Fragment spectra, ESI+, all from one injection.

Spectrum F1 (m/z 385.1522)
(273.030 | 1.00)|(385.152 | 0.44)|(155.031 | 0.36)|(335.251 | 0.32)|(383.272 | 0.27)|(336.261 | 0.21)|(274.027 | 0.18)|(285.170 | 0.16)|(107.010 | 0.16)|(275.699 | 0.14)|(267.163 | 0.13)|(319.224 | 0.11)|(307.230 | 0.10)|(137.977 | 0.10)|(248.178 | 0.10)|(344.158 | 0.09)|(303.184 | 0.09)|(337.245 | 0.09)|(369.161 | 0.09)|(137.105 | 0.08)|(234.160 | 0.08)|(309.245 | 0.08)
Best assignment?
Ion formula probably C20H27NaO4P+. A better scan would help confirm this. tR 7.5 min.

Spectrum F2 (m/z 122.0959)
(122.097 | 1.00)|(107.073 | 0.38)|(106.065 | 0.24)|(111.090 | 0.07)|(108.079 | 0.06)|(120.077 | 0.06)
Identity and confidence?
Tentatively N,N-Dimethylaniline, CN(C)c1ccccc1 or a related isomer (C8H11N, [M+H]+). (p = 0.59). tR 9.1 min.
Peak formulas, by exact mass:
106.065: C7H8N+ (CH4 lost)
108.079: C7H10N+ (CH2 lost)
122.097: C8H12N+ (precursor)
Ranked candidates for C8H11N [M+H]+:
N,N-Dimethylaniline, CN(C)c1ccccc1, p=29%
2,4,6-Trimethylpyridine, Cc1cc(C)nc(C)c1, p=5%
other, p=66%

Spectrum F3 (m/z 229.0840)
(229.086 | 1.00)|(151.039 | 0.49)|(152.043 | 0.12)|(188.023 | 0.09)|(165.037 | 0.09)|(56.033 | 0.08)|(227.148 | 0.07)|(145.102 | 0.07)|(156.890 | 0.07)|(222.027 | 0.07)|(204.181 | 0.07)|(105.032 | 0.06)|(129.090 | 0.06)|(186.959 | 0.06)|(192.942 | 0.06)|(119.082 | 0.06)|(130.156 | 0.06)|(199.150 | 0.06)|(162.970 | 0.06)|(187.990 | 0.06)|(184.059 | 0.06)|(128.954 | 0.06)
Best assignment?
Ion formula probably C14H13O3+. tR 4.3 min.

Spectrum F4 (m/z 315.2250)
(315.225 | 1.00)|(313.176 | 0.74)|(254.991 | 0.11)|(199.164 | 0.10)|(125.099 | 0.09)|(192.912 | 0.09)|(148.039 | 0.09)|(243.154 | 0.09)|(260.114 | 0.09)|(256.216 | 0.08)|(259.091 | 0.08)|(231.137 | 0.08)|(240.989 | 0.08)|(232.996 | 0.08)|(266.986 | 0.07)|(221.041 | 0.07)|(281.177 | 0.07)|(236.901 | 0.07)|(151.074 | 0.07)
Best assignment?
Ion formula probably C14H32N2NaO4+. This ion alone may not settle the call. tR 3.6 min.

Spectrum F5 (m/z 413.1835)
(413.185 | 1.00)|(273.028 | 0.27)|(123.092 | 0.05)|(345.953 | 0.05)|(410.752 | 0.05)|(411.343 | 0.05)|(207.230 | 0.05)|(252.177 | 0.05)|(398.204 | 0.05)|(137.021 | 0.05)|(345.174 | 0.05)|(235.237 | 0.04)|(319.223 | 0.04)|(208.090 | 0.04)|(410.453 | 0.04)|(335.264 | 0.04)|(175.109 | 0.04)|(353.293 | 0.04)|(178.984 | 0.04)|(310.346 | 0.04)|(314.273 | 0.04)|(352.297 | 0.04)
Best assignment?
Likely Isodecyl diphenyl phosphate, CC(C)CCCCCCCOP(=O)(Oc1ccccc1)Oc1ccccc1 (C22H31O4P, [M+Na]+). tR 8.4 min.

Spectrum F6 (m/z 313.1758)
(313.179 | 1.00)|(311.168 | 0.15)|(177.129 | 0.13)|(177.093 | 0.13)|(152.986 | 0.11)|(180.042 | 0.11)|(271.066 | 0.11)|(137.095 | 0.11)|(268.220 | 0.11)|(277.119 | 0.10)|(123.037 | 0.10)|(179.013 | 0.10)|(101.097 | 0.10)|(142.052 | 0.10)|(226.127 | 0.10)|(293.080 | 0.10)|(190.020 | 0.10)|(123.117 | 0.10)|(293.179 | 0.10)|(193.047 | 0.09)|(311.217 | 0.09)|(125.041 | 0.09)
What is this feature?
Ion formula probably C18H26NaO3+. This ion alone may not settle the call. tR 3.6 min.

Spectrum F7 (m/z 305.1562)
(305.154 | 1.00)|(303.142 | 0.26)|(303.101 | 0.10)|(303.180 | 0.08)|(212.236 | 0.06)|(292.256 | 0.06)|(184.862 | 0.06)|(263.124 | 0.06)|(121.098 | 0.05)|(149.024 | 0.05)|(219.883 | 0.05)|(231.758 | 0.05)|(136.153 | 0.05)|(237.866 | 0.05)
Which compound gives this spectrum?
Ion formula probably C16H22ClN4+. A better scan would help confirm this. tR 10.2 min.

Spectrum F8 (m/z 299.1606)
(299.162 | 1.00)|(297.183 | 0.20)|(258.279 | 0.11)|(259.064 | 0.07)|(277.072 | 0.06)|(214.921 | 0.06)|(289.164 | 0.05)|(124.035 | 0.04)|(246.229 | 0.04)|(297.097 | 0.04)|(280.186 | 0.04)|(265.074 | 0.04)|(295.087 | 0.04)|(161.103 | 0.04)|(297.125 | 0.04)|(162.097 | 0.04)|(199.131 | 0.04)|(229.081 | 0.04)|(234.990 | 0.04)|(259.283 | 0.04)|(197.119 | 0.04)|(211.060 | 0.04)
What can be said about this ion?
Ion formula probably C17H24NaO3+. This ion alone may not settle the call. tR 5.8 min.

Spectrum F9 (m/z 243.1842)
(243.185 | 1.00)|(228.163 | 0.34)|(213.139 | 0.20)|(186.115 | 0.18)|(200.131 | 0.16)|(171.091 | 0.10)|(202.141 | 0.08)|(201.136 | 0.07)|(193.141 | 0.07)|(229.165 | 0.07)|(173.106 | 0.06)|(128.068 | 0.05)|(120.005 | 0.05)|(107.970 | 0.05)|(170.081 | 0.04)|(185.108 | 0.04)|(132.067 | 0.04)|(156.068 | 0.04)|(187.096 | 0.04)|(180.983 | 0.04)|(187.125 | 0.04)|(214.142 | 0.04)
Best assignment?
Ion formula probably C16H23N2+. (p = 0.58). tR 7.3 min.
Peak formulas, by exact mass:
171.091: C11H11N2+ (C5H12 lost)
173.106: C11H13N2+ (C5H10 lost)
185.108: C12H13N2+ (C4H10 lost)
187.125: C12H15N2+ (C4H8 lost)
213.139: C14H17N2+ (C2H6 lost)
243.185: C16H23N2+ (precursor)

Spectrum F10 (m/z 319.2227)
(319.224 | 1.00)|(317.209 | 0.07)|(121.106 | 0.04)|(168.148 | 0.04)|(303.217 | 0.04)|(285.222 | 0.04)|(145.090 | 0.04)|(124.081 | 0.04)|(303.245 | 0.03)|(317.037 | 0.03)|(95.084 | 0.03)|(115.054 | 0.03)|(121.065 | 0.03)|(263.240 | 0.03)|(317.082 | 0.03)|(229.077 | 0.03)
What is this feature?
Composition C18H32NaO3+; not identified further. This ion alone may not settle the call. tR 6.3 min.

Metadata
Species: Cyanobacteria
Instrument: maXis
Preparation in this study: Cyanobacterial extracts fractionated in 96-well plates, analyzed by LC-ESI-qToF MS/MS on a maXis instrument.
This injection: method: LC-ESI-qToF MS/MS, maXis
Project: Cyanobacteria
MassIVE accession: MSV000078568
